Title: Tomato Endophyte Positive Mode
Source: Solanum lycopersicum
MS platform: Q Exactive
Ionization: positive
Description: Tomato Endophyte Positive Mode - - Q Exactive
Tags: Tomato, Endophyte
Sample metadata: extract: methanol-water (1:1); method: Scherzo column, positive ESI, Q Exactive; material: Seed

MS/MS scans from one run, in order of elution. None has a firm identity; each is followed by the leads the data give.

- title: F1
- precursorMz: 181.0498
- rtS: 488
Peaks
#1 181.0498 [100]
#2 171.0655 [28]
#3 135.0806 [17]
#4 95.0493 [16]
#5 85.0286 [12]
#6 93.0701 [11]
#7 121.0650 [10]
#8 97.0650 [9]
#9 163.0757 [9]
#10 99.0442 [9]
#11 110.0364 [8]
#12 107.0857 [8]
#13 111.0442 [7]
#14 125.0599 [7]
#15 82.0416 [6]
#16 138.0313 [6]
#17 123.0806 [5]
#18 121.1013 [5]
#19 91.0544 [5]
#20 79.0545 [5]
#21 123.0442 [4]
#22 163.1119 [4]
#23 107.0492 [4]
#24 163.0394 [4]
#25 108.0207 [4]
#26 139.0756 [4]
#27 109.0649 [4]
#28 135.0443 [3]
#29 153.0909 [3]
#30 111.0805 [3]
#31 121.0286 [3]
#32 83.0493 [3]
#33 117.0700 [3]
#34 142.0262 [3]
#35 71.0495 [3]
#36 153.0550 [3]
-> The ion is C9H9O4+. Estimated probability 0.99.
Assigned peaks: 79.0545 C6H7+ | 83.0493 C5H7O+ (loss of C4H2O3) | 85.0286 C4H5O2+ (loss of C5H4O2) | 91.0544 C7H7+ (loss of C2H2O4) | 93.0701 C7H9+ (loss of C2O4) | 95.0493 C6H7O+ (loss of C3H2O3) | 97.0650 C6H9O+ (loss of C3O3) | 99.0442 C5H7O2+ (loss of C4H2O2) | 107.0492 C7H7O+ (loss of C2H2O3) | 108.0207 C6H4O2+• | 109.0649 C7H9O+ (loss of C2O3) | 110.0364 C6H6O2+• | 111.0442 C6H7O2+ (loss of C3H2O2) | 121.0286 C7H5O2+ (loss of C2H4O2) | 123.0442 C7H7O2+ (loss of C2H2O2) | 125.0599 C7H9O2+ (loss of C2O2) | 135.0443 C8H7O2+ (loss of CH2O2) | 138.0313 C7H6O3+• | 153.0550 C8H9O3+ (loss of CO) | 163.0394 C9H7O3+ (loss of H2O) | 181.0498 precursor

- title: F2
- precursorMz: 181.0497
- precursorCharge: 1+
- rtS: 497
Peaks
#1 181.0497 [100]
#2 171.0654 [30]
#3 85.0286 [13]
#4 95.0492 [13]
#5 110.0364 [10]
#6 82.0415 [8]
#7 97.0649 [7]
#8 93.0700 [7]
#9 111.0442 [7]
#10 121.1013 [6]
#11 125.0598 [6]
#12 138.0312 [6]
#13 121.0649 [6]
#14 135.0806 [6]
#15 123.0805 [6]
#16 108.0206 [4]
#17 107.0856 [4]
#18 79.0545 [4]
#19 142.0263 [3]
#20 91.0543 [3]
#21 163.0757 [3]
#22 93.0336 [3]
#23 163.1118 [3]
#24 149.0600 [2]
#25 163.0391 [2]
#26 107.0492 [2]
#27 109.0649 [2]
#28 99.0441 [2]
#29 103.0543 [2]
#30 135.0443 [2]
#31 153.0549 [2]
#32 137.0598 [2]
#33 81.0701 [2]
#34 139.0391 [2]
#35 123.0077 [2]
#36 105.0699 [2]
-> The ion is C9H9O4+. Estimated probability 1.00.
Assigned peaks: 79.0545 C6H7+ | 81.0701 C6H9+ (loss of C3O4) | 85.0286 C4H5O2+ (loss of C5H4O2) | 91.0543 C7H7+ (loss of C2H2O4) | 93.0336 C6H5O+ (loss of C3H4O3) | 93.0700 C7H9+ (loss of C2O4) | 95.0492 C6H7O+ (loss of C3H2O3) | 97.0649 C6H9O+ (loss of C3O3) | 99.0441 C5H7O2+ (loss of C4H2O2) | 103.0543 C8H7+ (loss of CH2O4) | 107.0492 C7H7O+ (loss of C2H2O3) | 108.0206 C6H4O2+• | 109.0649 C7H9O+ (loss of C2O3) | 110.0364 C6H6O2+• | 111.0442 C6H7O2+ (loss of C3H2O2) | 125.0598 C7H9O2+ (loss of C2O2) | 135.0443 C8H7O2+ (loss of CH2O2) | 137.0598 C8H9O2+ (loss of CO2) | 138.0312 C7H6O3+• | 139.0391 C7H7O3+ (loss of C2H2O) | 142.0263 C6H6O4+• | 153.0549 C8H9O3+ (loss of CO) | 163.0391 C9H7O3+ (loss of H2O) | 181.0497 precursor

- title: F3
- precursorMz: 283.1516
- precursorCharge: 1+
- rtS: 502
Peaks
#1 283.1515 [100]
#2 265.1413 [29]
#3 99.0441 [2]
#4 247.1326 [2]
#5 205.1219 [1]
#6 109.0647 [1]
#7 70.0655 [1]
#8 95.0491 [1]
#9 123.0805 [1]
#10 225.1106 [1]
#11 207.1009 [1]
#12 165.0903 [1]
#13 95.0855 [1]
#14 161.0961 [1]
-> Likely formula C13H24O5 ([M+Na]+, ion C13H24NaO5+). Estimated probability 0.81.
Assigned peaks: 99.0441 C5H7O2+ | 205.1219 C13H17O2+ (loss of H7NaO3) | 265.1413 C13H22NaO4+ (loss of H2O) | 283.1515 precursor

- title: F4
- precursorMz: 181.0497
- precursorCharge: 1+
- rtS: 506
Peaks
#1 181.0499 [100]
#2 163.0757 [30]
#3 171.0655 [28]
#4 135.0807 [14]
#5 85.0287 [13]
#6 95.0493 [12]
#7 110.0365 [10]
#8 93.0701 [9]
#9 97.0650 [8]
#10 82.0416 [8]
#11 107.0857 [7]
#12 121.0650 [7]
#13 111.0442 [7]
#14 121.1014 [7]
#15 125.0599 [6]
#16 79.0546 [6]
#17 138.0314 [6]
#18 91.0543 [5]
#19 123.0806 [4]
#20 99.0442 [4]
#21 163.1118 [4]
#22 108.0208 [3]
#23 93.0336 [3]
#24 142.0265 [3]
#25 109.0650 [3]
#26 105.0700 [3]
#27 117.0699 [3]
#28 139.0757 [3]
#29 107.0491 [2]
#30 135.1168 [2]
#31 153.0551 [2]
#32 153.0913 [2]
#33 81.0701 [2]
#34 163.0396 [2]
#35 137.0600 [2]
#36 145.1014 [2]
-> The ion is C9H9O4+. Possibly formed in the source. Estimated probability 1.00.
Assigned peaks: 79.0546 C6H7+ | 81.0701 C6H9+ (loss of C3O4) | 85.0287 C4H5O2+ (loss of C5H4O2) | 91.0543 C7H7+ (loss of C2H2O4) | 93.0336 C6H5O+ (loss of C3H4O3) | 93.0701 C7H9+ (loss of C2O4) | 95.0493 C6H7O+ (loss of C3H2O3) | 97.0650 C6H9O+ (loss of C3O3) | 99.0442 C5H7O2+ (loss of C4H2O2) | 107.0491 C7H7O+ (loss of C2H2O3) | 108.0208 C6H4O2+• | 109.0650 C7H9O+ (loss of C2O3) | 110.0365 C6H6O2+• | 111.0442 C6H7O2+ (loss of C3H2O2) | 125.0599 C7H9O2+ (loss of C2O2) | 137.0600 C8H9O2+ (loss of CO2) | 138.0314 C7H6O3+• | 142.0265 C6H6O4+• | 153.0551 C8H9O3+ (loss of CO) | 163.0396 C9H7O3+ (loss of H2O) | 181.0499 precursor

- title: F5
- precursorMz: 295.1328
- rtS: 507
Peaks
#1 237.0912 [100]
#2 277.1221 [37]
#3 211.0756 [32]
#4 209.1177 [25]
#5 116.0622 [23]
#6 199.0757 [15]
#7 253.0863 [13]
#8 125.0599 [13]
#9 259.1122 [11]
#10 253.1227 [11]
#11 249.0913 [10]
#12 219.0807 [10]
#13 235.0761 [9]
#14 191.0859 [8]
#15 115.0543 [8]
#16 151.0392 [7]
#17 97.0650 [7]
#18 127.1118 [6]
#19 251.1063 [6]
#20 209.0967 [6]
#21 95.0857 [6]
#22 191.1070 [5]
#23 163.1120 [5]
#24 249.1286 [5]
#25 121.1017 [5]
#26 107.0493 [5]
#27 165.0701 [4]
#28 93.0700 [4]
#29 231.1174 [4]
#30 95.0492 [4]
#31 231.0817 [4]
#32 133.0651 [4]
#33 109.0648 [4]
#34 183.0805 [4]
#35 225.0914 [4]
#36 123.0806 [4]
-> Likely formula C19H18O3 ([M+H]+, ion C19H19O3+). Estimated probability 0.88.
Possible structures for C19H18O3 [M+H]+ (probability): O=C1C=CCCc2ccc(O)c(c2)-c2cc(ccc2O)CC1 0.13 | O=C1C=CCCCc2ccc(O)c(c2)-c2cc(ccc2O)C1 0.07 | O=C1C=CCc2ccc(O)c(c2)-c2cc(ccc2O)CCC1 0.04 | something else 0.76
Assigned peaks: 93.0700 C7H9+ | 95.0492 C6H7O+ | 95.0857 C7H11+ | 97.0650 C6H9O+ | 107.0493 C7H7O+ | 109.0648 C7H9O+ | 115.0543 C9H7+ | 116.0622 C9H8+• | 121.1017 C9H13+ | 123.0806 C8H11O+ | 125.0599 C7H9O2+ | 133.0651 C9H9O+ | 151.0392 C8H7O3+ | 163.1120 C11H15O+ | 165.0701 C13H9+ | 183.0805 C13H11O+ | 191.0859 C15H11+ | 191.1070 C12H15O2+ | 199.0757 C13H11O2+ (loss of C6H8O) | 209.0967 C15H13O+ (loss of C4H6O2) | 211.0756 C14H11O2+ (loss of C5H8O) | 219.0807 C16H11O+ (loss of C3H8O2) | 225.0914 C15H13O2+ (loss of C4H6O) | 231.0817 C17H11O+ (loss of C2H8O2) | 231.1174 C18H15+ (loss of CH2O2 + H2O) | 235.0761 C16H11O2+ (loss of C3H8O) | 237.0912 C16H13O2+ (loss of C3H6O) | 249.0913 C17H13O2+ (loss of C2H6O) | 249.1286 C18H17O+ (loss of CH2O2) | 251.1063 C17H15O2+ (loss of C2H4O) | 253.0863 C16H13O3+ (loss of C3H6) | 253.1227 C17H17O2+ (loss of C2H2O) | 259.1122 C19H15O+ (loss of 2 H2O) | 277.1221 C19H17O2+ (loss of H2O)

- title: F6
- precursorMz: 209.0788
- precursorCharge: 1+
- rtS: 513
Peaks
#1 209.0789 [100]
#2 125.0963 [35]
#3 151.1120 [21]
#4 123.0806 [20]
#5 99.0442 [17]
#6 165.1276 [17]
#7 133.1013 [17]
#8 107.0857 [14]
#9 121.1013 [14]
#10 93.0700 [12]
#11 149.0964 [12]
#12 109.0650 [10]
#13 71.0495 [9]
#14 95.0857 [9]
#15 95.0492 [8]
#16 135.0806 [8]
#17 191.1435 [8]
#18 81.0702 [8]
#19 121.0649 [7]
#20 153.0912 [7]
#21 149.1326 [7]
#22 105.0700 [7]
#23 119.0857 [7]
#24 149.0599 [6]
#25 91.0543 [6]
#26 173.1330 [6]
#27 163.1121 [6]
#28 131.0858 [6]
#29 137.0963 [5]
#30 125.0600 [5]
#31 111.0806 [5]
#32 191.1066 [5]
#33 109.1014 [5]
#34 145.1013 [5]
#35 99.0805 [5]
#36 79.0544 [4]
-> Likely formula C9H14O4 ([M+Na]+, ion C9H14NaO4+). This ion alone may not settle the call. Estimated probability 0.82.
Assigned peaks: 71.0495 C4H7O+ | 79.0544 C6H7+ | 81.0702 C6H9+ | 91.0543 C7H7+ | 93.0700 C7H9+ | 95.0492 C6H7O+ | 95.0857 C7H11+ | 99.0442 C5H7O2+ | 99.0805 C6H11O+ | 105.0700 C8H9+ | 107.0857 C8H11+ | 109.0650 C7H9O+ | 111.0806 C7H11O+ (loss of C2H3NaO3) | 121.0649 C8H9O+ (loss of CH5NaO3) | 123.0806 C8H11O+ (loss of CH3NaO3) | 125.0600 C7H9O2+ (loss of C2H5NaO2) | 125.0963 C8H13O+ (loss of CHNaO3) | 135.0806 C9H11O+ (loss of H3NaO3) | 149.0599 C9H9O2+ (loss of H5NaO2) | 209.0789 precursor

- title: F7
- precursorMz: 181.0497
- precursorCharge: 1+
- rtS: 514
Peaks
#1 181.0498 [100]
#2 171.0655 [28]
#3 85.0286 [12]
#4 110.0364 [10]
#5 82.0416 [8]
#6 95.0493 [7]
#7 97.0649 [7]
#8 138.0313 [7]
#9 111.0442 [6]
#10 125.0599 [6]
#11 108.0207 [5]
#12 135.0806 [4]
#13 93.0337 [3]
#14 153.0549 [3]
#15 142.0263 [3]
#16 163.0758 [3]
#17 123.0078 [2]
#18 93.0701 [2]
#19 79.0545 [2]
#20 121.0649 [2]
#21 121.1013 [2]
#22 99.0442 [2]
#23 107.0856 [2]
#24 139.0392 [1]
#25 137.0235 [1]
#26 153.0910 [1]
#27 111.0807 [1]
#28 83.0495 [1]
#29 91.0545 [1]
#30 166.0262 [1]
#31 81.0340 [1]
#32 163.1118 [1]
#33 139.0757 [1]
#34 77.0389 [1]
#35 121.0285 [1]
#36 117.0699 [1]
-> Tentatively Syringic acid, COc1cc(C(=O)O)cc(OC)c1O (C9H10O5, [M+H-H2O]+). Estimated probability 0.55.
Possible structures for C9H10O5 [M+H-H2O]+ (probability): Syringic acid, COc1cc(C(=O)O)cc(OC)c1O 0.55 | 3-Hydroxy-4,5-dimethoxybenzoic acid, COc1cc(C(=O)O)cc(O)c1OC 0.04 | something else 0.41
Assigned peaks: 79.0545 C6H7+ | 85.0286 C4H5O2+ (loss of C5H4O2) | 93.0337 C6H5O+ (loss of C3H4O3) | 93.0701 C7H9+ (loss of C2O4) | 95.0493 C6H7O+ (loss of C3H2O3) | 97.0649 C6H9O+ (loss of C3O3) | 99.0442 C5H7O2+ (loss of C4H2O2) | 108.0207 C6H4O2+• | 110.0364 C6H6O2+• | 111.0442 C6H7O2+ (loss of C3H2O2) | 125.0599 C7H9O2+ (loss of C2O2) | 138.0313 C7H6O3+• | 139.0392 C7H7O3+ (loss of C2H2O) | 142.0263 C6H6O4+• | 153.0549 C8H9O3+ (loss of CO) | 181.0498 precursor

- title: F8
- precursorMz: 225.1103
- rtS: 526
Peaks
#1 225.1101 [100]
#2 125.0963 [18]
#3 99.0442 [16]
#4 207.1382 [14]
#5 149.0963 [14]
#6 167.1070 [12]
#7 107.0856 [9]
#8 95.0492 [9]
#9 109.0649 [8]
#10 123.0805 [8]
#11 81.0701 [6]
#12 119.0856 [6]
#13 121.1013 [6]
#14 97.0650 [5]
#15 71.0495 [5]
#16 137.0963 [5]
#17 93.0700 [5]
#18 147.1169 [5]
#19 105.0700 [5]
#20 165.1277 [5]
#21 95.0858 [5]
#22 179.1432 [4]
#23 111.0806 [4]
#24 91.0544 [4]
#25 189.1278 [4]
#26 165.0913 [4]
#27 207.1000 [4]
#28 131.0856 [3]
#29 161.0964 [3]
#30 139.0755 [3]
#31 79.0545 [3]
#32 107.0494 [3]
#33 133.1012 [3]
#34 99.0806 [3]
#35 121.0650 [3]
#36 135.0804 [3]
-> Ion formula probably C10H18NaO4+. This spectrum alone may not be enough to confirm it. Estimated probability 0.67.
Assigned peaks: 71.0495 C4H7O+ | 79.0545 C6H7+ | 81.0701 C6H9+ | 91.0544 C7H7+ | 93.0700 C7H9+ | 95.0492 C6H7O+ | 95.0858 C7H11+ | 97.0650 C6H9O+ | 99.0442 C5H7O2+ | 99.0806 C6H11O+ | 105.0700 C8H9+ | 107.0494 C7H7O+ | 107.0856 C8H11+ | 109.0649 C7H9O+ | 111.0806 C7H11O+ | 119.0856 C9H11+ | 121.0650 C8H9O+ | 121.1013 C9H13+ | 123.0805 C8H11O+ | 125.0963 C8H13O+ | 131.0856 C10H11+ (loss of H7NaO4) | 133.1012 C10H13+ (loss of H5NaO4) | 135.0804 C9H11O+ (loss of CH7NaO3) | 137.0963 C9H13O+ (loss of CH5NaO3) | 139.0755 C8H11O2+ (loss of C2H7NaO2) | 149.0963 C10H13O+ (loss of H5NaO3) | 165.0913 C10H13O2+ (loss of H5NaO2) | 167.1070 C10H15O2+ (loss of H3NaO2) | 207.1000 C10H16NaO3+ (loss of H2O) | 225.1101 precursor

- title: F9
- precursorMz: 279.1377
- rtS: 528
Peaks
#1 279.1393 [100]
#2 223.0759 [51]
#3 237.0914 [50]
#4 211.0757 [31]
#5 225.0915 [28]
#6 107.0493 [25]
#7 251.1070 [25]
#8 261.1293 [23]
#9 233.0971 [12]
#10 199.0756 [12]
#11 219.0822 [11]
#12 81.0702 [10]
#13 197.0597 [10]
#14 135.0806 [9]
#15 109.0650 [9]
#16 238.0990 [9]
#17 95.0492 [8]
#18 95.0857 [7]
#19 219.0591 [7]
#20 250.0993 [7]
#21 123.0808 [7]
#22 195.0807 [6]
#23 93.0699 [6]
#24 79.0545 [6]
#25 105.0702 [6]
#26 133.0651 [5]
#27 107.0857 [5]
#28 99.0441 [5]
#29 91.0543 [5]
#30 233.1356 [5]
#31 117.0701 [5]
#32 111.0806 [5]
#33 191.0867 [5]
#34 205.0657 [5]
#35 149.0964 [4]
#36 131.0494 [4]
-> Likely formula C19H18O2 ([M+H]+, ion C19H19O2+). Estimated probability 0.80.
Possible structures for C19H18O2 [M+H]+ (probability): Oc1ccc2cc1-c1cc(ccc1O)CCC=CC=CC2 0.25 | something else 0.75
Assigned peaks: 79.0545 C6H7+ | 81.0702 C6H9+ | 91.0543 C7H7+ | 93.0699 C7H9+ | 95.0492 C6H7O+ | 95.0857 C7H11+ | 99.0441 C5H7O2+ | 105.0702 C8H9+ | 107.0493 C7H7O+ | 107.0857 C8H11+ | 109.0650 C7H9O+ | 111.0806 C7H11O+ | 117.0701 C9H9+ | 123.0808 C8H11O+ | 131.0494 C9H7O+ | 133.0651 C9H9O+ | 135.0806 C9H11O+ | 149.0964 C10H13O+ | 191.0867 C15H11+ (loss of C4H8O2) | 195.0807 C14H11O+ (loss of C5H8O) | 197.0597 C13H9O2+ (loss of C6H10) | 199.0756 C13H11O2+ (loss of C6H8) | 205.0657 C15H9O+ (loss of C4H10O) | 211.0757 C14H11O2+ (loss of C5H8) | 223.0759 C15H11O2+ (loss of C4H8) | 225.0915 C15H13O2+ (loss of C4H6) | 233.0971 C17H13O+ (loss of C2H6O) | 237.0914 C16H13O2+ (loss of C3H6) | 238.0990 C16H14O2+• | 250.0993 C17H14O2+• | 251.1070 C17H15O2+ (loss of C2H4) | 279.1393 precursor

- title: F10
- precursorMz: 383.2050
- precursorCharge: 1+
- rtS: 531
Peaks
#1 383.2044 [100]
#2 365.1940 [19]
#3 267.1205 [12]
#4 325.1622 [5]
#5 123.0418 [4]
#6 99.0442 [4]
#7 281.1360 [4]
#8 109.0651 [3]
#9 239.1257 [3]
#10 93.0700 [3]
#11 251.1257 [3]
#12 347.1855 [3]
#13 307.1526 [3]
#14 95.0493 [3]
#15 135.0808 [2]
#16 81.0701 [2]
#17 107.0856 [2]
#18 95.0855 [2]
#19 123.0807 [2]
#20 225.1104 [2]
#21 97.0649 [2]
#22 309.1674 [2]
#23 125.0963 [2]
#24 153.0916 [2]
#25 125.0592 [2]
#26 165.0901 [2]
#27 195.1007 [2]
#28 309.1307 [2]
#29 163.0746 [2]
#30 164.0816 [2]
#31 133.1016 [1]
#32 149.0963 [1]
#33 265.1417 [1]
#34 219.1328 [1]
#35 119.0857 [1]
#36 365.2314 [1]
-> Tentative formulas, best first: C18H32NaO7+ 0.44. Precursor loses H2O to 365.1940. Small ions: 164.0816 C8H10N3O+, 153.0916 C9H13O2+, 149.0963 C10H13O+, 135.0808 C9H11O+, 133.1016 C10H13+, 125.0963 C8H13O+, 123.0807 C8H11O+, 119.0857 C9H11+, 109.0651 C7H9O+, 107.0856 C8H11+, 99.0442 C5H7O2+, 97.0649 C6H9O+, 95.0855 C7H11+, 95.0493 C6H7O+, 93.0700 C7H9+, 81.0701 C6H9+.

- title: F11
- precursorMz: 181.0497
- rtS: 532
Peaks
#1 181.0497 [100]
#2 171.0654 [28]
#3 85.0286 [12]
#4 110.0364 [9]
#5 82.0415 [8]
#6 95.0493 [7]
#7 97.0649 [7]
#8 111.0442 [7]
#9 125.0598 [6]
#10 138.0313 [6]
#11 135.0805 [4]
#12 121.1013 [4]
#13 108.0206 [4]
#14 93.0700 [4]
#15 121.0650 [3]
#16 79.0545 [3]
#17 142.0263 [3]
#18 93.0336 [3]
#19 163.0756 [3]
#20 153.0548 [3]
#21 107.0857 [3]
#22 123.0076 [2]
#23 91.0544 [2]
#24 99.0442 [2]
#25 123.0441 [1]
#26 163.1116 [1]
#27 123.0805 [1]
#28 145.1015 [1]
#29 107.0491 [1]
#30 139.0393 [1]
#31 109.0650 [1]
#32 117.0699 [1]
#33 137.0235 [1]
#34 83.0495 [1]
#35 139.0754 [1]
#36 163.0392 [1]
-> Tentatively Syringic acid, COc1cc(C(=O)O)cc(OC)c1O (C9H10O5, [M+H-H2O]+). Estimated probability 0.56.
Possible structures for C9H10O5 [M+H-H2O]+ (probability): Syringic acid, COc1cc(C(=O)O)cc(OC)c1O 0.56 | 3-Hydroxy-4,5-dimethoxybenzoic acid, COc1cc(C(=O)O)cc(O)c1OC 0.04 | something else 0.40
Assigned peaks: 79.0545 C6H7+ | 85.0286 C4H5O2+ (loss of C5H4O2) | 91.0544 C7H7+ (loss of C2H2O4) | 93.0336 C6H5O+ (loss of C3H4O3) | 93.0700 C7H9+ (loss of C2O4) | 95.0493 C6H7O+ (loss of C3H2O3) | 97.0649 C6H9O+ (loss of C3O3) | 99.0442 C5H7O2+ (loss of C4H2O2) | 107.0491 C7H7O+ (loss of C2H2O3) | 108.0206 C6H4O2+• | 110.0364 C6H6O2+• | 111.0442 C6H7O2+ (loss of C3H2O2) | 123.0441 C7H7O2+ (loss of C2H2O2) | 125.0598 C7H9O2+ (loss of C2O2) | 138.0313 C7H6O3+• | 139.0393 C7H7O3+ (loss of C2H2O) | 142.0263 C6H6O4+• | 153.0548 C8H9O3+ (loss of CO) | 181.0497 precursor

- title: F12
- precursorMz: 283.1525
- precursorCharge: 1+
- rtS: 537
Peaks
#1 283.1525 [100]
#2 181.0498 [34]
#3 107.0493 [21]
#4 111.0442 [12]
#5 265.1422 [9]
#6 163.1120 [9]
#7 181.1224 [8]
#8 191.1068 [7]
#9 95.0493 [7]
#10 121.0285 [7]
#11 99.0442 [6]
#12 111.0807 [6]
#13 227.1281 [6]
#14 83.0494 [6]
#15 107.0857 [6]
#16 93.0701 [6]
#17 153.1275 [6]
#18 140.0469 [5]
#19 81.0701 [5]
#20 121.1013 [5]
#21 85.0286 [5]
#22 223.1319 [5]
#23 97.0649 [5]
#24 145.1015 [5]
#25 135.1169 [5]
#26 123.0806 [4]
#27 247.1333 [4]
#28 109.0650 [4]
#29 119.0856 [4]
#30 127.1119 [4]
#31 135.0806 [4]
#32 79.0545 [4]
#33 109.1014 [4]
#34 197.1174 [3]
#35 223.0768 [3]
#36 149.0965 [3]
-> Ion formula probably C13H24NaO5+. This ion alone may not settle the call. Estimated probability 0.70.
Assigned peaks: 79.0545 C6H7+ | 81.0701 C6H9+ | 83.0494 C5H7O+ | 85.0286 C4H5O2+ | 93.0701 C7H9+ | 95.0493 C6H7O+ | 97.0649 C6H9O+ | 99.0442 C5H7O2+ | 107.0493 C7H7O+ | 107.0857 C8H11+ | 109.0650 C7H9O+ | 109.1014 C8H13+ | 111.0442 C6H7O2+ | 111.0807 C7H11O+ | 119.0856 C9H11+ | 121.0285 C7H5O2+ | 121.1013 C9H13+ | 123.0806 C8H11O+ | 127.1119 C8H15O+ | 135.0806 C9H11O+ | 135.1169 C10H15+ | 140.0469 C7H8O3+• | 145.1015 C11H13+ | 149.0965 C10H13O+ | 153.1275 C10H17O+ | 163.1120 C11H15O+ | 181.1224 C11H17O2+ | 191.1068 C12H15O2+ (loss of CH9NaO3) | 197.1174 C11H17O3+ (loss of C2H7NaO2) | 227.1281 C12H19O4+ (loss of CH5NaO) | 265.1422 C13H22NaO4+ (loss of H2O) | 283.1525 precursor

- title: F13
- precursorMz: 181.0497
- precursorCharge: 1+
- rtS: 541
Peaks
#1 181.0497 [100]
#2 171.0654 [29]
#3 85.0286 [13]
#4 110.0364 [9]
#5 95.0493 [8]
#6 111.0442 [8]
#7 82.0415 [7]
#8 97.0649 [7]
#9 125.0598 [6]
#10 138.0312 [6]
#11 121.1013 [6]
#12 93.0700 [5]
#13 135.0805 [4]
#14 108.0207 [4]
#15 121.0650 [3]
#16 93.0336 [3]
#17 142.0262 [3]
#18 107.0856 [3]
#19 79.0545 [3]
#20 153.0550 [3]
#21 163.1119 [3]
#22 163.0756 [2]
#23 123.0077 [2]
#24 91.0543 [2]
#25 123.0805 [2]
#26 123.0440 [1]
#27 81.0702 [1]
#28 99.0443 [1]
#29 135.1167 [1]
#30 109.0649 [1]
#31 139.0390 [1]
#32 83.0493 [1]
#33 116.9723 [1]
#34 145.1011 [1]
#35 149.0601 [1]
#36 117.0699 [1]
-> Tentatively Syringic acid, COc1cc(C(=O)O)cc(OC)c1O (C9H10O5, [M+H-H2O]+). Estimated probability 0.55.
Possible structures for C9H10O5 [M+H-H2O]+ (probability): Syringic acid, COc1cc(C(=O)O)cc(OC)c1O 0.55 | 3-Hydroxy-4,5-dimethoxybenzoic acid, COc1cc(C(=O)O)cc(O)c1OC 0.04 | something else 0.41
Assigned peaks: 79.0545 C6H7+ | 81.0702 C6H9+ (loss of C3O4) | 85.0286 C4H5O2+ (loss of C5H4O2) | 91.0543 C7H7+ (loss of C2H2O4) | 93.0336 C6H5O+ (loss of C3H4O3) | 93.0700 C7H9+ (loss of C2O4) | 95.0493 C6H7O+ (loss of C3H2O3) | 97.0649 C6H9O+ (loss of C3O3) | 99.0443 C5H7O2+ (loss of C4H2O2) | 108.0207 C6H4O2+• | 109.0649 C7H9O+ (loss of C2O3) | 110.0364 C6H6O2+• | 111.0442 C6H7O2+ (loss of C3H2O2) | 123.0440 C7H7O2+ (loss of C2H2O2) | 125.0598 C7H9O2+ (loss of C2O2) | 138.0312 C7H6O3+• | 139.0390 C7H7O3+ (loss of C2H2O) | 142.0262 C6H6O4+• | 153.0550 C8H9O3+ (loss of CO) | 181.0497 precursor

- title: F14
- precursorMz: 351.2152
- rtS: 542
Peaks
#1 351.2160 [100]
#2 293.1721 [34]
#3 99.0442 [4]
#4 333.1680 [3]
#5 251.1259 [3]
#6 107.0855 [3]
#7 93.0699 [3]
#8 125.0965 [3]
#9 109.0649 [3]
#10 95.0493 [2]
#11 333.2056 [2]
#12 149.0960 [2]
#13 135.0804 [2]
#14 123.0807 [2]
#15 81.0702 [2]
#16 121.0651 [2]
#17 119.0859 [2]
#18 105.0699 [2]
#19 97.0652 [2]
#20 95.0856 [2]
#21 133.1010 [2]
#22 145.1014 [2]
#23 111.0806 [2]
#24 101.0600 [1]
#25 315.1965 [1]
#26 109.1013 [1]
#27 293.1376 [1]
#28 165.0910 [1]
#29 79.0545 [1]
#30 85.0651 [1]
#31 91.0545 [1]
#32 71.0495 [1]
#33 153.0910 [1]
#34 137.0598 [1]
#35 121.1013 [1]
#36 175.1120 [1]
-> Ion formula probably C18H32NaO5+. Estimated probability 0.59.
Assigned peaks: 81.0702 C6H9+ | 93.0699 C7H9+ | 95.0493 C6H7O+ | 95.0856 C7H11+ | 97.0652 C6H9O+ | 99.0442 C5H7O2+ | 101.0600 C5H9O2+ | 105.0699 C8H9+ | 107.0855 C8H11+ | 109.0649 C7H9O+ | 109.1013 C8H13+ | 111.0806 C7H11O+ | 119.0859 C9H11+ | 121.0651 C8H9O+ | 123.0807 C8H11O+ | 125.0965 C8H13O+ | 133.1010 C10H13+ | 135.0804 C9H11O+ | 145.1014 C11H13+ | 149.0960 C10H13O+ | 251.1259 C12H20NaO4+ | 293.1376 C14H22NaO5+ (loss of C4H10) | 293.1721 C15H26NaO4+ (loss of C3H6O) | 351.2160 precursor

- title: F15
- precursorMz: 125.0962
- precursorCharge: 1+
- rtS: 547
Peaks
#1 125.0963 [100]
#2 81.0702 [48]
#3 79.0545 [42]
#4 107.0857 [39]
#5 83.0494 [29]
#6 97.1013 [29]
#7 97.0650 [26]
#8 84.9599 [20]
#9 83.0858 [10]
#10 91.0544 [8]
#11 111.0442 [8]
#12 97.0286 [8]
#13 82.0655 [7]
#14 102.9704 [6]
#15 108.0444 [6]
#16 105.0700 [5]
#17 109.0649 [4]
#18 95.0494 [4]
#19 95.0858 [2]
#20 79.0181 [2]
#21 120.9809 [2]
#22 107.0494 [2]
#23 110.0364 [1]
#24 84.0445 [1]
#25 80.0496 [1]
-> Likely formula C8H12O ([M+H]+, ion C8H13O+). Class: Organooxygen compounds. Estimated probability 0.78.
Possible structures for C8H12O [M+H]+ (probability): 2,4-dimethylcyclohex-2-en-1-one, CC1=CC(C)CCC1=O 0.03 | 3,4-dimethylcyclohex-2-en-1-one, CC1=CC(=O)CCC1C 0.03 | 1-(5-methylcyclopenten-1-yl)ethanone, CC(=O)C1=CCCC1C 0.03 | 2,3-Dimethyl-2-cyclohexen-1-one, CC1=C(C)C(=O)CCC1 0.03 | something else 0.88
Assigned peaks: 79.0545 C6H7+ (loss of C2H6O) | 81.0702 C6H9+ (loss of C2H4O) | 83.0494 C5H7O+ (loss of C3H6) | 83.0858 C6H11+ (loss of C2H2O) | 91.0544 C7H7+ (loss of CH6O) | 95.0494 C6H7O+ (loss of C2H6) | 95.0858 C7H11+ (loss of CH2O) | 97.0650 C6H9O+ (loss of C2H4) | 97.1013 C7H13+ (loss of CO) | 107.0857 C8H11+ (loss of H2O) | 109.0649 C7H9O+ (loss of CH4) | 125.0963 precursor

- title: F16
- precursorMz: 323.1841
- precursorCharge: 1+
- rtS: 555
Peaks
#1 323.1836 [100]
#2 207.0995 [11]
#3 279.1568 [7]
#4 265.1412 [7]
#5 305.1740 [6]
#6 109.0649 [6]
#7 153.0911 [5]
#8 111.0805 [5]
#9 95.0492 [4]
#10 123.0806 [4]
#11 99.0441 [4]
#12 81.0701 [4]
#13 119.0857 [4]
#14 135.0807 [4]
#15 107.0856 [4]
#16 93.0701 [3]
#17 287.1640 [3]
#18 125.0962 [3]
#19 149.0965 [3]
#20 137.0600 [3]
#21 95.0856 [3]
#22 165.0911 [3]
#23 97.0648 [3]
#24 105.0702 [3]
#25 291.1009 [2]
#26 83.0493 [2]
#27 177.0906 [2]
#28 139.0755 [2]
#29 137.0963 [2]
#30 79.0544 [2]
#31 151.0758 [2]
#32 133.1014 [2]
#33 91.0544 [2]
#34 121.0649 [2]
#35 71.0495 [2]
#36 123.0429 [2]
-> Tentative formulas, best first: C16H28NaO5+ 0.19. Precursor loses H2O to 305.1740, 2 H2O to 287.1640. Small ions: 151.0758 C9H11O2+, 149.0965 C10H13O+, 137.0963 C9H13O+, 135.0807 C9H11O+, 133.1014 C10H13+, 125.0962 C8H13O+, 123.0806 C8H11O+, 121.0649 C8H9O+, 119.0857 C9H11+, 111.0805 C7H11O+, 109.0649 C7H9O+, 107.0856 C8H11+, 105.0702 C8H9+, 99.0441 C5H7O2+, 97.0648 C6H9O+, 95.0856 C7H11+, 95.0492 C6H7O+, 93.0701 C7H9+, 91.0544 C7H7+, 83.0493 C5H7O+, 81.0701 C6H9+, 79.0544 C6H7+, 71.0495 C4H7O+.
